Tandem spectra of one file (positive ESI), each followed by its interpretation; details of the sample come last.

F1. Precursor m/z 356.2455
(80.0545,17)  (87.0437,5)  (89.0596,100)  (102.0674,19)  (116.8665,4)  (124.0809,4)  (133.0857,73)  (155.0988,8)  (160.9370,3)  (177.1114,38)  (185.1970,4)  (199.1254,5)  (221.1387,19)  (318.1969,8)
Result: Small ions: 133.0857 C6H13O3+, 89.0596 C4H9O2+, 87.0437 C4H7O2+. No formula scored well. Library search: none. RT 3.0 min.

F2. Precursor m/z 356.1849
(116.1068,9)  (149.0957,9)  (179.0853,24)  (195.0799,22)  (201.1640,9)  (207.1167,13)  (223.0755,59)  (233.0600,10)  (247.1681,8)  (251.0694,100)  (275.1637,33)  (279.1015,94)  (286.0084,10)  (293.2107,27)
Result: Main product ions: 279.1015 C18H15O3+, 275.1637 C17H23O3+, 223.0755 C15H11O2+, 207.1167 C16H15+, 195.0799 C14H11O+, 179.0853 C14H11+. Best ion formula, uncertain: C21H26NO4+. (p = 0.78). RT 5.1 min.

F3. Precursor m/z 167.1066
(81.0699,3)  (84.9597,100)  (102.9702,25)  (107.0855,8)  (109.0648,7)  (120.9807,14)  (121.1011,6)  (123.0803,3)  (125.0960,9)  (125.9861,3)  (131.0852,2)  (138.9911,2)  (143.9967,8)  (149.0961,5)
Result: Main product ions: 149.0961 C10H13O+, 125.0960 C8H13O+, 121.1011 C9H13+, 109.0648 C7H9O+, 107.0855 C8H11+. Ion C10H15O2+, likely [M+H]+ of C10H14O2; structure open. Much of the strong signal is not assigned to this ion. RT 1.3 min.

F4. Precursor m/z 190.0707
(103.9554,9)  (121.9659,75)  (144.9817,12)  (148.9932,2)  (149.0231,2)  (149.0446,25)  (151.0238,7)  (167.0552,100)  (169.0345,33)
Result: Reads as siloxane background ion. (p = 0.95). RT 6.7 min.

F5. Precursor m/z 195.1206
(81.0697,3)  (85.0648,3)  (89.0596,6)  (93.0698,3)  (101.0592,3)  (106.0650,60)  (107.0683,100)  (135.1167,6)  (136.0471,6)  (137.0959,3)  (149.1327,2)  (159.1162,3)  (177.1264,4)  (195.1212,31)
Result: Composition C11H16NO2+; not identified further. What was isolated is the M+1 isotope of that ion. RT 3.0 min.

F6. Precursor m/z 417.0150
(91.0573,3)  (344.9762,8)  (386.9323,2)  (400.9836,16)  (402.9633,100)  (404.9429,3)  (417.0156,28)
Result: Reads as inorganic or metal-containing ion. (p = 0.80). RT 3.3 min.

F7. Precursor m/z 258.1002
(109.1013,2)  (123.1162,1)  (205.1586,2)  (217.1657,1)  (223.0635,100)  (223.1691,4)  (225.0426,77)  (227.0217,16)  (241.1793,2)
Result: Reads as siloxane background ion. (p = 0.95). RT 3.8 min.

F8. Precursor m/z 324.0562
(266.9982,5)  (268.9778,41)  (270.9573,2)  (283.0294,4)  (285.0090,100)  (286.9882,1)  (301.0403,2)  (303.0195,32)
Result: Reads as siloxane background ion. (p = 0.95). RT 3.0 min.

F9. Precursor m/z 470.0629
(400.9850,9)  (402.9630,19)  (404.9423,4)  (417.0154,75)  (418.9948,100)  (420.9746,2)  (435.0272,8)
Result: Tentative formulas, best first: C23H17ClNO8+ (score 0.10, explains 36%). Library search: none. RT 4.2 min.

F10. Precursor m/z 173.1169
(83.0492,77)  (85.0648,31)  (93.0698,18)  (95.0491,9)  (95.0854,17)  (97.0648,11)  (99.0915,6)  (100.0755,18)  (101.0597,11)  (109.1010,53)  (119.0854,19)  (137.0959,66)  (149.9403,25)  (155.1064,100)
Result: Precursor loses H2O to 155.1064, 2 H2O to 137.0959, 3 H2O to 119.0854, CH2O2 + H2O to 109.1010. Fragments: 155.1064 C9H15O2+, 137.0959 C9H13O+, 109.1010 C8H13+, 83.0492 C5H7O+. Ion C9H17O3+, likely [M+H]+ of C9H16O3; structure open. (p = 0.84). RT 0.6 min.
Candidates for C9H16O3 [M+H]+, with the chance of each: 1,7-dioxaspiro[5.5]undecan-5-ol, OC1CCCOC12CCCCO2 (0.05) | 3-Hydroxy-1,7-dioxaspiro[5.5]undecane, OC1CCC2(CCCCO2)OC1 (0.04) | 4-Hydroxy-1,7-dioxaspiro[5.5]undecane, OC1CCOC2(CCCCO2)C1 (0.03) | none of these (0.88)

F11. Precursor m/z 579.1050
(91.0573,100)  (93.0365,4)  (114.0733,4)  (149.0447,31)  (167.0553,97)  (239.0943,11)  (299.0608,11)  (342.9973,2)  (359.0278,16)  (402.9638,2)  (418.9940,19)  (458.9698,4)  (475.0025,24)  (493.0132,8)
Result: Reads as siloxane background ion. (p = 0.95). RT 5.7 min.

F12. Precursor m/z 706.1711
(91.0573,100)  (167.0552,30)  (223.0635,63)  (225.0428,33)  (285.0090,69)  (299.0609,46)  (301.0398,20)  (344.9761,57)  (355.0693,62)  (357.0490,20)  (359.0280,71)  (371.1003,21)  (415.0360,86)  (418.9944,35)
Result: Reads as siloxane background ion. (p = 0.95). RT 6.3 min.

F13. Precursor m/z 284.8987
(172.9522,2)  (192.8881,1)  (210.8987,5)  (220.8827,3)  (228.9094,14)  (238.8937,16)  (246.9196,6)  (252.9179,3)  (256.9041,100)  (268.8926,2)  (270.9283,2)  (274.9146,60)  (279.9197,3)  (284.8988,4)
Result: Precursor loses CO to 256.9041, CH2O2 to 238.8937. Assigned ions: 256.9041 C2H4NaO7P2S+, 238.8937 C2H2NaO6P2S+, 228.9094 CH4NaO6P2S+, 210.8987 CH2NaO5P2S+. Best ion formula, uncertain: C3H4NaO8P2S+. (p = 0.79). RT 0.4 min.

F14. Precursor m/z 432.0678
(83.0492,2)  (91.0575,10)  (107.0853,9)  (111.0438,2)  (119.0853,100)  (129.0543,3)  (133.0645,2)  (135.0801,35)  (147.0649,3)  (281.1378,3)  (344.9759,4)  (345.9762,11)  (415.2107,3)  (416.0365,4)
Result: Small ions: 135.0801 C9H11O+, 119.0853 C9H11+, 107.0853 C8H11+. No formula scored well. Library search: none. RT 4.5 min.

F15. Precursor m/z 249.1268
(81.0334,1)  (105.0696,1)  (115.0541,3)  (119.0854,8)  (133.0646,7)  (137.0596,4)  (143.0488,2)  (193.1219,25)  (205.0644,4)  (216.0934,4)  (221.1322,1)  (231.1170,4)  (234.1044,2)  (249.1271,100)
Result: Precursor loses H2O to 231.1170. Small ions: 119.0854 C9H11+, 115.0541 C9H7+. No formula scored well. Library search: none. RT 5.3 min.

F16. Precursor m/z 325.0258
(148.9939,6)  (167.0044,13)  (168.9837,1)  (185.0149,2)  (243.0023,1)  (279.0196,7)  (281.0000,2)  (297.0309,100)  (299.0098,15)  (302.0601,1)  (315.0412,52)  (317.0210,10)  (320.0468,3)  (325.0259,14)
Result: Reads as calcium adduct ion (CaC9H17O8S+). (p = 0.63). RT 3.8 min.

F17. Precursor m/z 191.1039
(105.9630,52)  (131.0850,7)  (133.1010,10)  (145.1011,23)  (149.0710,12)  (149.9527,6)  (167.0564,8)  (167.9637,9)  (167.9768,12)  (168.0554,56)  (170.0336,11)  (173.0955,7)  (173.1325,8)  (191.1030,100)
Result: Composition C10H16NaO2+; not identified further. This ion alone may not settle the call. RT 3.0 min.

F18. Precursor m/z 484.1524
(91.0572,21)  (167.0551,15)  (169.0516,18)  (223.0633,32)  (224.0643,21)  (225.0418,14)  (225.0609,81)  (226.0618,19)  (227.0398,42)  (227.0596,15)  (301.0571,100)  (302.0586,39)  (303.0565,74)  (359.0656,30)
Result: Tentative formulas, best first: C24H26N3O6S+ (score 0.36, explains 88%). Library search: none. RT 6.2 min.

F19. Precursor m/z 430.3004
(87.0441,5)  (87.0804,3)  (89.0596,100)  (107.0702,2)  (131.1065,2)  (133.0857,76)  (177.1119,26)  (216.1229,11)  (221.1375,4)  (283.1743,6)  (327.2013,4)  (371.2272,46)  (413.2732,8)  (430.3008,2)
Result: Precursor loses C3H9N to 371.2272. Fragment formulas: 371.2272 C16H35O9+, 177.1119 C8H17O4+, 133.0857 C6H13O3+, 89.0596 C4H9O2+. Best ion formula, uncertain: C19H44NO9+. (p = 0.54). RT 2.6 min.

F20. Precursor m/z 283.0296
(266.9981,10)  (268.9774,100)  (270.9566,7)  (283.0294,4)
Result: Reads as inorganic or metal-containing ion. (p = 0.80). RT 3.0 min.

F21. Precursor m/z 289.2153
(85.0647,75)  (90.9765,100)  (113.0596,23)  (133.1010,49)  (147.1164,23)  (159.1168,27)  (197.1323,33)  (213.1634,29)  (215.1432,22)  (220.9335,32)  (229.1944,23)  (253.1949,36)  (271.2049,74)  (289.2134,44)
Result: Precursor loses H2O to 271.2049, 2 H2O to 253.1949, C2H4O2 to 229.1944. Main product ions: 271.2049 C19H27O+, 133.1010 C10H13+, 85.0647 C5H9O+. Composition C19H29O2+; not identified further. (p = 1.00). RT 5.3 min.
Candidates, with the chance of each: Dehydroepiandrosterone, CC12CCC3C(CC=C4CC(O)CCC43C)C1CCC2=O as [M+H]+ (0.11) | CC12CC(O)C3C(CCC4CC(O)CCC43C)C1CCC2=O as [M+H-H2O]+ (0.08) | CC12CCC3C(CCC4C5OC5CCC34C)C1CCC2=O as [M+H]+ (0.05) | CC12CCC3C(CCC45OC4CCCC35C)C1CCC2=O as [M+H]+ (0.05) | 6,17-Dihydroxyandrostan-3-one #, CC12CCC3C(CC(O)C4CC(=O)CCC43C)C1CCC2O as [M+H-H2O]+ (0.03) | none of these (0.68)

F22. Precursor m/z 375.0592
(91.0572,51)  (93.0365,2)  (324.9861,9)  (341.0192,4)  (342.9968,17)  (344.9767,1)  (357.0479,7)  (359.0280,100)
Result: Reads as siloxane background ion. (p = 0.95). RT 3.7 min.

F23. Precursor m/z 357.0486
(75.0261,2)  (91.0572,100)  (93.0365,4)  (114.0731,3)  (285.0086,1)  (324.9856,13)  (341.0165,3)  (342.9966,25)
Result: Tentative formulas, best first: C15H18ClN2O2S2+ (score 0.18, explains 57%). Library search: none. RT 3.8 min.

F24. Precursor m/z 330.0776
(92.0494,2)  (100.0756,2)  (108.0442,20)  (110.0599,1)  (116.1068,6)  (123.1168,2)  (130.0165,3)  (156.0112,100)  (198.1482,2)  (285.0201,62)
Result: Precursor loses C2H7N to 285.0201. Small ions: 116.1068 C6H14NO+, 108.0442 C6H6NO+. Tentative formulas, best first: C9H20N3O6S2+ (score 0.13, explains 96%). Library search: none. RT 2.2 min.

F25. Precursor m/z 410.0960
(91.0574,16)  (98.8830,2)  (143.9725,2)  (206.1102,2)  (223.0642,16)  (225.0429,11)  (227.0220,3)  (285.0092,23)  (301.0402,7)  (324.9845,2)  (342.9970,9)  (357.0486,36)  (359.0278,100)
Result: Reads as siloxane background ion. (p = 0.95). RT 3.9 min.

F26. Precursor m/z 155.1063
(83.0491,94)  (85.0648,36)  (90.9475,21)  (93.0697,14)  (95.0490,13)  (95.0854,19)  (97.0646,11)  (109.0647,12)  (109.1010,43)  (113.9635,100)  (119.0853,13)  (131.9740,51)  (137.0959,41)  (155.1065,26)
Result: Precursor loses H2O to 137.0959, 2 H2O to 119.0853, CH2O2 to 109.1010, C2H4O2 to 95.0854. Assigned ions: 137.0959 C9H13O+, 109.1010 C8H13+, 95.0854 C7H11+, 93.0697 C7H9+, 85.0648 C5H9O+, 83.0491 C5H7O+. Ion C9H15O2+, likely [M+H]+ of C9H14O2; structure open. (p = 0.81). RT 0.6 min.
Candidates for C9H14O2 [M+H]+, with the chance of each: 4-Oxo-2-nonenal, CCCCCC(=O)C=CC=O (0.06) | 5-pentyl-3H-furan-2-one, CCCCCC1=CCC(=O)O1 (0.06) | 2-propan-2-ylcyclohexane-1,4-dione, CC(C)C1CC(=O)CCC1=O (0.03) | none of these (0.85)

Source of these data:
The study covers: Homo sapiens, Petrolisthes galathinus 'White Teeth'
MS platform: Q Exactive
Preparation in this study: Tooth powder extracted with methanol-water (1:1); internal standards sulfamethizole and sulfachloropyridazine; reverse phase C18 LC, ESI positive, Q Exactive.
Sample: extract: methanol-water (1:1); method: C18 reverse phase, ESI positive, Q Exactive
Data set: phase2 1000 teeth
Tags: Teeth, Stains
